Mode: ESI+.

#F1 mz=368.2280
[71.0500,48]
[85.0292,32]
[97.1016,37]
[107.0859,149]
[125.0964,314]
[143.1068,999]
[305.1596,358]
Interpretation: Candidate ion formulas, none certain: C16H34NO8+ (75% of fragment height). The first would be C16H30O8 as [M+NH4]+. Under C16H34NO8+: main product ions: 305.1596 C14H25O7+, 143.1068 C8H15O2+, 125.0964 C8H13O+, 107.0859 C8H11+, 71.0500 C4H7O+.

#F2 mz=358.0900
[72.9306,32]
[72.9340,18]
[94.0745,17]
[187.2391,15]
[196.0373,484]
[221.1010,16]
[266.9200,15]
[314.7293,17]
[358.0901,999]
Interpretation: Neutral losses: C6H10O5 to 196.0373. Candidate ion formulas, none certain: C11H21NO10P+ (40% of fragment height).

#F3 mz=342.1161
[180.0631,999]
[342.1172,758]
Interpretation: Ion formula probably C13H21NNaO8+. (p = 0.84).
Peaks:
  180.0631: C7H11NNaO3+
  342.1172: C13H21NNaO8+ (precursor)

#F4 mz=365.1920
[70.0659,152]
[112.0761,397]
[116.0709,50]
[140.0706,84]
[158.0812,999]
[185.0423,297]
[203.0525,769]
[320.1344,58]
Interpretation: Fragments with one fitting formula: 158.0812 C7H12NO3+, 140.0706 C7H10NO2+, 116.0709 C5H10NO2+, 112.0761 C6H10NO+.

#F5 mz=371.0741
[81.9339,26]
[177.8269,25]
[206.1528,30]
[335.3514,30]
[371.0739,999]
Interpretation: Ion formula C14H20KO9+; adduct and structure open. Another ion of the same compound would help confirm this.

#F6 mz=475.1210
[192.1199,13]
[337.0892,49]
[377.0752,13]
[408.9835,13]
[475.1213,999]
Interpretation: Ion formula probably C21H24NaO11+.

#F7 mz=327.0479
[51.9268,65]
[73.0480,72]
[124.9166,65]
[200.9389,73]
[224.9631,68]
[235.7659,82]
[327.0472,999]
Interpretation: Ion formula C12H16KO8+; adduct and structure open. Another ion of the same compound would help confirm this.

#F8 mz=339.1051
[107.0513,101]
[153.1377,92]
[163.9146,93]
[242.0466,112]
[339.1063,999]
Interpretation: Ion formula C14H20NaO8+; adduct and structure open. Another ion of the same compound would help confirm this.
